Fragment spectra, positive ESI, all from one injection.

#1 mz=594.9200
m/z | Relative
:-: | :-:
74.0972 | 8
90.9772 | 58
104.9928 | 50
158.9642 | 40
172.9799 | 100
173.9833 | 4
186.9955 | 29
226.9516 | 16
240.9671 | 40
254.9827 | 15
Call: Reads as inorganic or metal-containing ion. Estimated probability 0.80. Retention 97 s.

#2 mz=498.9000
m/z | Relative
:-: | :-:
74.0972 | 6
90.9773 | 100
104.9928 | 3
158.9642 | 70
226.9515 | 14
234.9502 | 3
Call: Likely salt cluster ion: C7H3O10F6Na6+. Estimated probability 0.96. Retention 100 s.

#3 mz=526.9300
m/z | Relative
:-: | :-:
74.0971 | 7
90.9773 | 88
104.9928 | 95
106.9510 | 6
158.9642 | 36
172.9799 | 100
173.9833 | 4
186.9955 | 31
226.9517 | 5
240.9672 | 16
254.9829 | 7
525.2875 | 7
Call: Reads as inorganic or metal-containing ion. Estimated probability 0.65. Retention 99 s.

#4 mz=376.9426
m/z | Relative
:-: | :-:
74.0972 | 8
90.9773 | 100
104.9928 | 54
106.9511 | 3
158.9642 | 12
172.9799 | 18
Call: Likely salt cluster ion: C6H3O6F6Na4+. Estimated probability 0.94. Retention 101 s.

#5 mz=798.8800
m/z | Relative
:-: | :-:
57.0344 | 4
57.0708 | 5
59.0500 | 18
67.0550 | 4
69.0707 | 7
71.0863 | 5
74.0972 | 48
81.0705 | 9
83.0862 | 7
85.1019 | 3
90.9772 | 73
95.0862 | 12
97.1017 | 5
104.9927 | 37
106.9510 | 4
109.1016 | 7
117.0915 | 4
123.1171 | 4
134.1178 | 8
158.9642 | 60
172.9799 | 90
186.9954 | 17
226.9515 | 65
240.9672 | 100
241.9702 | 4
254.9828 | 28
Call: By mass alone: 95.0862 C7H11+, 74.0972 C4H12N+, 59.0500 C3H7O+. No formula scored well. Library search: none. Retention 99 s.

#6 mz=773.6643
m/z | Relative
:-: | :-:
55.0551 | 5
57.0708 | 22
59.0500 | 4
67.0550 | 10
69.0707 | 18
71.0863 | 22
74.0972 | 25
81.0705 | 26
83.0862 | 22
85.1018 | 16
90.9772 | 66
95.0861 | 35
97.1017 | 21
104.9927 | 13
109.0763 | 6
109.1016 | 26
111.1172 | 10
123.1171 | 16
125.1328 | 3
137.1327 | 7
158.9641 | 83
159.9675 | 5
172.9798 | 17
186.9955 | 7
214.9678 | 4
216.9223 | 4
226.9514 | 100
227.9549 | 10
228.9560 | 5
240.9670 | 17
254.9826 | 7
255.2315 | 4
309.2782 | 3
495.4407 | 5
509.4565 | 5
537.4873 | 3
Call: By mass alone: 109.1016 C8H13+, 95.0861 C7H11+, 81.0705 C6H9+. No formula scored well. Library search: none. Retention 98 s.

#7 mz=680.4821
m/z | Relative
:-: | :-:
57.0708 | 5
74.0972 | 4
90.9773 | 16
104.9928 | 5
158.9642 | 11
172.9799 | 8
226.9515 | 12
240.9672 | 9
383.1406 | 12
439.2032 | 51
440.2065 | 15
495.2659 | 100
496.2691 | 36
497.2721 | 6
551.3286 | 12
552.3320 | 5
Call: Peaks explained: 495.2659 C30H40O4P+, 439.2032 C26H32O4P+. Tentative composition C42H67NO4P+. Estimated probability 0.53. Retention 98 s.
Chance of each structure for C42H63O4P [M+NH4]+: Tris(2,4-di-tert-butylphenyl)phosphate, CC(C)(C)c1ccc(OP(=O)(Oc2ccc(C(C)(C)C)cc2C(C)(C)C)Oc2ccc(C(C)(C)C)cc2C(C)(C)C)c(C(C)(C)C)c1, p=30%; other, p=70%

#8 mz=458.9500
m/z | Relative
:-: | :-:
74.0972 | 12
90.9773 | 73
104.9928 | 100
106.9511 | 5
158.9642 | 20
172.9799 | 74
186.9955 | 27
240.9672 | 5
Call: Reads as inorganic or metal-containing ion. Estimated probability 0.65. Retention 98 s.

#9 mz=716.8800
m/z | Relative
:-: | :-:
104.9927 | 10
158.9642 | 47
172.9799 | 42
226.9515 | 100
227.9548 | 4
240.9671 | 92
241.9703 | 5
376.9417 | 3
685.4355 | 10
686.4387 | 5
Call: Likely salt cluster ion: C11H12O20Na11+. Estimated probability 0.76. Retention 94 s.

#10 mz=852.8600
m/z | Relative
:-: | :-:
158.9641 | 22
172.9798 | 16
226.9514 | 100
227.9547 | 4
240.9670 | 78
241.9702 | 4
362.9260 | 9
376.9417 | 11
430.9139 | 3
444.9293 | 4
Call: Likely salt cluster ion: C13H14O24Na13+. Estimated probability 0.80. Retention 96 s.

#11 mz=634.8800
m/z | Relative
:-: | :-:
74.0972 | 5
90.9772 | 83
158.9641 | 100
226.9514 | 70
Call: Reads as inorganic or metal-containing ion. Estimated probability 0.80. Retention 95 s.

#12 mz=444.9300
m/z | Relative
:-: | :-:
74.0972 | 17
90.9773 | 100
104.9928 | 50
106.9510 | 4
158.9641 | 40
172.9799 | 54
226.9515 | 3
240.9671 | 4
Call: Reads as inorganic or metal-containing ion. Estimated probability 0.80. Retention 100 s.

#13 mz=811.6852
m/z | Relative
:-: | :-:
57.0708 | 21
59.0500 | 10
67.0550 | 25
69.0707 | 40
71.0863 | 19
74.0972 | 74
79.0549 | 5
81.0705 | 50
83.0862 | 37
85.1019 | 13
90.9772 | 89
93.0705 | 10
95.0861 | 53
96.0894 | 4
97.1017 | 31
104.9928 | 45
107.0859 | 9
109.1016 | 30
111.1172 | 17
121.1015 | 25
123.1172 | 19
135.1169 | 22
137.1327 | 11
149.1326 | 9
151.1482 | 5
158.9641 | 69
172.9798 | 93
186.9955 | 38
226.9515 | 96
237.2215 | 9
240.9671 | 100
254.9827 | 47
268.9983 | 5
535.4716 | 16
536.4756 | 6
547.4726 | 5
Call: By mass alone: 95.0861 C7H11+, 81.0705 C6H9+, 74.0972 C4H12N+. No formula scored well. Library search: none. Retention 92 s.

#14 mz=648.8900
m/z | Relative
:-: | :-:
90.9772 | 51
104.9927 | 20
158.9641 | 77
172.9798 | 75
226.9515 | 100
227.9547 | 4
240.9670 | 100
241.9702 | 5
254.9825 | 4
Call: Reads as inorganic or metal-containing ion. Estimated probability 0.80. Retention 93 s.

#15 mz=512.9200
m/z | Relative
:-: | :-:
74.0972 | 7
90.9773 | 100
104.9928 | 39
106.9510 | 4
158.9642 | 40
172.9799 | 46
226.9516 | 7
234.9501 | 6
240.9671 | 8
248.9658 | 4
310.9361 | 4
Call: Reads as inorganic or metal-containing ion. Estimated probability 0.80. Retention 100 s.

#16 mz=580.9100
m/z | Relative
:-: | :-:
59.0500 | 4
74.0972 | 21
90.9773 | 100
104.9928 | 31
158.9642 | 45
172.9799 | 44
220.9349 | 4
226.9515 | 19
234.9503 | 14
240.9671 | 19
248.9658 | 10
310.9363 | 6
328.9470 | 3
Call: Reads as inorganic or metal-containing ion. Estimated probability 0.80. Retention 101 s.

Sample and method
Organism: Theonella swinhoei
Instrument: Q Exactive
Study design: Extracts of whole Theonella swinhoei (yellow chemotype) sponge were compared with two Entotheonella-enriched cell fractions obtained by differential centrifugation. The aim is to link the sponge's polyketides and modified peptides to the Entotheonella symbiont.
Strain: yellow chemotype
Study: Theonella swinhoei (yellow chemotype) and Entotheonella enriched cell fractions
